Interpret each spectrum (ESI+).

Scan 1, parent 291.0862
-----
123.0442(547) (C7H7O2+ (loss of C8H8O4))
139.0390(1000) (C7H7O3+ (loss of C8H8O3))
140.0421(105)
147.0441(194) (C9H7O2+ (loss of C6H8O4))
165.0547(131) (C9H9O3+ (loss of C6H6O3))
207.0683(112)
246.9989(168)
265.0052(562)
283.0201(61)
-----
[M+H]+ of C15H14O6, probably epicatechin, Oc1cc(O)c2c(c1)OC(c1ccc(O)c(O)c1)C(O)C2. Likely class: Flavonoids. Observed at 1.0 min.
Chance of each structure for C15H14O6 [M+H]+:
  epicatechin, Oc1cc(O)c2c(c1)OC(c1ccc(O)c(O)c1)C(O)C2, p=0.87
  none of these, p=0.13

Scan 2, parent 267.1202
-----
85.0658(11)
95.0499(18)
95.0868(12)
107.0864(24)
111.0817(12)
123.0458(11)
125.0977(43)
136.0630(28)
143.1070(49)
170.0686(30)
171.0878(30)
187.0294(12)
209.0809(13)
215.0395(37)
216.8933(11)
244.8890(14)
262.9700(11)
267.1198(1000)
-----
Tentative composition C12H20NaO5+. This scan alone may not settle the call. Observed at 1.0 min.

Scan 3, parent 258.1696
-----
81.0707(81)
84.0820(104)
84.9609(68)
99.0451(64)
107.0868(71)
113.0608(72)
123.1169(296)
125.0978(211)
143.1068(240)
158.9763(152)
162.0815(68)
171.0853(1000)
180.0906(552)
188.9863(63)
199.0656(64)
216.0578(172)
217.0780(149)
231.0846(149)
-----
Fragments with one fitting formula: 143.1068 C8H15O2+, 123.1169 C9H15+, 81.0707 C6H9+. No formula scored well. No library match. Observed at 1.0 min.

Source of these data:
Species named by the depositors: Bike
MS platform: Q Exactive
Study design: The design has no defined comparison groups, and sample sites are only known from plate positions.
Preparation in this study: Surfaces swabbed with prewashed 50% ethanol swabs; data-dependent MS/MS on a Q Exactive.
Setting: bike and helmet surfaces
Extract: 50% ethanol swab
Material: swab of bike, helmet or lock surface
Dataset: Wide MS Course Human Habitat Group 1
Repository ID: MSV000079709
